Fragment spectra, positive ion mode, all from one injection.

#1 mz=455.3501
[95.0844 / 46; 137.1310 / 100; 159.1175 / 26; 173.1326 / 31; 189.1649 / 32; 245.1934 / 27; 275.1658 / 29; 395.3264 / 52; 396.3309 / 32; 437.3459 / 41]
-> Ion formula probably C30H47O3+. Retention 492 s.

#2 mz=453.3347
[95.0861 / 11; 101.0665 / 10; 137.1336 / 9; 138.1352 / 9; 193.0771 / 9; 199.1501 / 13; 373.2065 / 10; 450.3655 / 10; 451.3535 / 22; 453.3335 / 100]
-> Ion formula probably C30H45O3+. Retention 498 s.

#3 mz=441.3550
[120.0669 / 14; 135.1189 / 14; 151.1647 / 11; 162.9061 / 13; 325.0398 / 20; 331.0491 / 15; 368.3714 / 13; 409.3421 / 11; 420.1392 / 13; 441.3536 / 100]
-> Ion formula probably C24H50NaO5+. Another ion of the same compound would help confirm this. Some main peaks are unassigned, so the spectrum may be mixed. Retention 501 s.

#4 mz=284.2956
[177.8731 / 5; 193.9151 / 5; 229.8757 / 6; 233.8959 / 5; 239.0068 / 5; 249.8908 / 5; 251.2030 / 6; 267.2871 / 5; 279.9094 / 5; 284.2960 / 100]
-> Ion formula probably C18H38NO+. This scan alone may not settle the call. Retention 527 s.

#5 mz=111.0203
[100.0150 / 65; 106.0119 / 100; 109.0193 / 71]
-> Ion formula probably C2H8O3P+. This scan alone may not settle the call. Some main peaks are unassigned, so the spectrum may be mixed. Retention 530 s.

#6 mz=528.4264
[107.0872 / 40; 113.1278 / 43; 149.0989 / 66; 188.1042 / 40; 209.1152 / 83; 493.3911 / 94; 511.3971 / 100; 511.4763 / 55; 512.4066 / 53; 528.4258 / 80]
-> Ion formula probably C30H58NO6+. Some main peaks are unassigned, so the spectrum may be mixed. Retention 533 s.

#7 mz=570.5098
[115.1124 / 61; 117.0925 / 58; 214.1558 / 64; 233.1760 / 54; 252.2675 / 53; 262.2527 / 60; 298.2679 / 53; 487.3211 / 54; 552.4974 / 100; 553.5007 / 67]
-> Ion formula probably C34H68NO5+. Retention 540 s.

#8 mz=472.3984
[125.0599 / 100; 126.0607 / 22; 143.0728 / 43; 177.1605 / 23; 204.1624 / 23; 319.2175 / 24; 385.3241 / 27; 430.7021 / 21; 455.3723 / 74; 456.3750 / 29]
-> Losses from the precursor: NH3 to 455.3723. Ranked ion formulas (unconfirmed): C27H54NO5+, score 0.17. Retention 543 s.

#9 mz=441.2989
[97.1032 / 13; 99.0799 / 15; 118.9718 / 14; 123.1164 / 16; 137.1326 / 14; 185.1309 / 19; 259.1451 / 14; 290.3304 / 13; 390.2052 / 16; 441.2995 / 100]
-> Ion formula probably C26H42NaO4+. Another ion of the same compound would help confirm this. Retention 543 s.

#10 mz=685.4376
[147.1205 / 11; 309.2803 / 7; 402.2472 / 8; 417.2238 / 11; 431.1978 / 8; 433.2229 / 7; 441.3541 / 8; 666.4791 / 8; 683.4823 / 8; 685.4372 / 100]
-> Ion formula probably C42H63NaO4P+. Another ion of the same compound would help confirm this. Retention 544 s.

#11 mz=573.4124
[114.0899 / 8; 261.0879 / 10; 307.1929 / 9; 317.1740 / 100 [C17H26NaO4+]; 318.1800 / 16; 319.9390 / 9; 430.3887 / 9; 537.9991 / 12; 538.4031 / 10; 573.4127 / 48 [C33H58NaO6+ (precursor)]]
-> Ion C33H58NaO6+, likely [M+Na]+ of C33H58O6; structure open. This scan alone may not settle the call. (p = 0.82). Retention 545 s.

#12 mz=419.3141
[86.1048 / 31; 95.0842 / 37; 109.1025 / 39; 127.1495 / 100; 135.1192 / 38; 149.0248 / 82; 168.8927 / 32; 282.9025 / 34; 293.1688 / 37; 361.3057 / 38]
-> Ion formula probably C26H43O4+. Some main peaks are unassigned, so the spectrum may be mixed. Retention 547 s.

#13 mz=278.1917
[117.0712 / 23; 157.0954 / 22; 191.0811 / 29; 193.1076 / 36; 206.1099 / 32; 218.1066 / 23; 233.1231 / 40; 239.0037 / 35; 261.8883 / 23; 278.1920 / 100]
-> Ion formula probably C20H24N+. This scan alone may not settle the call. Some main peaks are unassigned, so the spectrum may be mixed. Retention 547 s.

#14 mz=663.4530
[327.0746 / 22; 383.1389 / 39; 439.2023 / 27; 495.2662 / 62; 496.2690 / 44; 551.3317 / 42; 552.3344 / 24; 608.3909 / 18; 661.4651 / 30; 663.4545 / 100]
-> [M+H]+ of C42H63O4P; best candidate, uncertain: Tris(2,4-di-tert-butylphenyl)phosphate, CC(C)(C)c1ccc(OP(=O)(Oc2ccc(C(C)(C)C)cc2C(C)(C)C)Oc2ccc(C(C)(C)C)cc2C(C)(C)C)c(C(C)(C)C)c1. Retention 550 s.

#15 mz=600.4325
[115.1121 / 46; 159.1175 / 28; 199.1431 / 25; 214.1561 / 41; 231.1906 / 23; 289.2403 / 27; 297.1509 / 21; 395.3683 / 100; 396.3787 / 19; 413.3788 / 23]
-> By mass alone: 159.1175 C12H15+. Retention 554 s.

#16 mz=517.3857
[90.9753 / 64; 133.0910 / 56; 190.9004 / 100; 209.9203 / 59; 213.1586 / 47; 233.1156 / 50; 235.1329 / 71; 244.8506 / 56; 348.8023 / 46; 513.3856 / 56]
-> Ion formula C30H54NaO5+; adduct and structure open. This scan alone may not settle the call. Some main peaks are unassigned, so the spectrum may be mixed. Retention 554 s.

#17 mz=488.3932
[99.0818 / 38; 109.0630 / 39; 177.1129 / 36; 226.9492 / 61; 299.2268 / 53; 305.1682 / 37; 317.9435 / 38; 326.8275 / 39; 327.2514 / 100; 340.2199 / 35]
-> Ion formula probably C27H54NO6+. Some main peaks are unassigned, so the spectrum may be mixed. Retention 557 s.

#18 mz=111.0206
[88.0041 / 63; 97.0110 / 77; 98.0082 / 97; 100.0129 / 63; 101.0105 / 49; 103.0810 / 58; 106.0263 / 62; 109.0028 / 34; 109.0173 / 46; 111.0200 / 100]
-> Ion formula probably C2H8O3P+. Some main peaks are unassigned, so the spectrum may be mixed. Retention 569 s.

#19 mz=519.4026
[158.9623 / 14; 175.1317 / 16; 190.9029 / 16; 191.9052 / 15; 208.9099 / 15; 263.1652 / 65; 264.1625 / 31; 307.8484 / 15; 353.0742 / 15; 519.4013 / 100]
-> Ion formula probably C32H55O5+. This scan alone may not settle the call. Retention 582 s.

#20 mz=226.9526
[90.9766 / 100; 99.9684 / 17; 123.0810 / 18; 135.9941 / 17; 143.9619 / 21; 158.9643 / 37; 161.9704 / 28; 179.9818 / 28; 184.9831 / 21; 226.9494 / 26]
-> Likely inorganic or metal-containing ion. This scan alone may not settle the call. (p = 0.74). Retention 583 s.

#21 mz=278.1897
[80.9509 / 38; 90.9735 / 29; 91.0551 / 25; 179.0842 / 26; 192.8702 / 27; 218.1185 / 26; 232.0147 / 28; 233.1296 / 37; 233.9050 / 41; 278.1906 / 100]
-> Ion formula probably C20H24N+. Some main peaks are unassigned, so the spectrum may be mixed. Retention 584 s.

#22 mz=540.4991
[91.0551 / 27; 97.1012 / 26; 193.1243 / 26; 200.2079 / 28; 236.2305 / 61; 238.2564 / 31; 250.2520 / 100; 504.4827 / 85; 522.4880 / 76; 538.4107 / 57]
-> Ion formula C33H66NO4+; adduct and structure open. Some main peaks are unassigned, so the spectrum may be mixed. Retention 585 s.

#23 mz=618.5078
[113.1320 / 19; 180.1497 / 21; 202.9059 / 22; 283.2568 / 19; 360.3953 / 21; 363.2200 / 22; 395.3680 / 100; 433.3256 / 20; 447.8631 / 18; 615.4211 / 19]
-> Ion formula probably C38H68NO5+. Some main peaks are unassigned, so the spectrum may be mixed. Retention 589 s.

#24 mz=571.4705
[90.9794 / 10; 135.0823 / 8; 237.1664 / 8; 296.9456 / 9; 363.9065 / 7; 410.2686 / 9; 411.3647 / 100 [C29H47O+ loss of C8H16O3]; 412.3701 / 48; 414.8961 / 8; 439.2515 / 8]
-> Ion formula probably C37H63O4+. (p = 0.79). Retention 590 s.

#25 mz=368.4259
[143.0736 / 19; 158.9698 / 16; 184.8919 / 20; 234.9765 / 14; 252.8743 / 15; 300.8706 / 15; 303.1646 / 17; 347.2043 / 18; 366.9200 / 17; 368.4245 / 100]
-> Ion formula probably C25H54N+. This scan alone may not settle the call. Some main peaks are unassigned, so the spectrum may be mixed. Retention 593 s.

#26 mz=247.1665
[120.9860 / 14; 123.8918 / 16; 124.0879 / 100 [C6H10N3+ loss of C6H9N3]; 125.0896 / 15; 130.9554 / 13; 165.1138 / 12 [C8H13N4+ loss of C4H6N2]; 166.2090 / 13; 206.1450 / 14; 207.1217 / 12; 247.1630 / 32]
-> Ion formula C12H19N6+; adduct and structure open. This scan alone may not settle the call. (p = 0.93). Retention 596 s.

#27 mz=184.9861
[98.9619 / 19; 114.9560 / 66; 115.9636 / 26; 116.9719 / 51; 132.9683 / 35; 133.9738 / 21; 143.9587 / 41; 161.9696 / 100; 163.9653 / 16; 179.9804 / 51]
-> Likely inorganic or metal-containing ion. (p = 0.80). Retention 598 s.

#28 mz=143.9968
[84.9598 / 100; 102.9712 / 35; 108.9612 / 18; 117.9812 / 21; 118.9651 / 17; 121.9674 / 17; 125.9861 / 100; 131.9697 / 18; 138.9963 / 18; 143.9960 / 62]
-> Likely inorganic or metal-containing ion. (p = 0.80). Retention 599 s.

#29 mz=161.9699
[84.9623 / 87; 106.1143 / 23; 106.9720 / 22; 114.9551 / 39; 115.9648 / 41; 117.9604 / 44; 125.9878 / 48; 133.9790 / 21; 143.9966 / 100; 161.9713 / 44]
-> Likely inorganic or metal-containing ion. This scan alone may not settle the call. (p = 0.78). Retention 599 s.

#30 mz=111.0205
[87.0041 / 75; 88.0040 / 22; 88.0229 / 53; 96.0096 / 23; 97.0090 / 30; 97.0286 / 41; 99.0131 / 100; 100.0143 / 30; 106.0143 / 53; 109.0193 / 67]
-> Ion formula probably C2H8O3P+. This scan alone may not settle the call. Some main peaks are unassigned, so the spectrum may be mixed. Retention 600 s.

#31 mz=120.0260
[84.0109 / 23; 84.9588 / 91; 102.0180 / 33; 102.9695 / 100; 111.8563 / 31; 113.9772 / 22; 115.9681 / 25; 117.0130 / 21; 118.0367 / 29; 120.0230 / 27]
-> Likely inorganic or metal-containing ion. (p = 0.80). Retention 600 s.

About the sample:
Study organism: Homo sapiens
MS platform: maXis
Preparation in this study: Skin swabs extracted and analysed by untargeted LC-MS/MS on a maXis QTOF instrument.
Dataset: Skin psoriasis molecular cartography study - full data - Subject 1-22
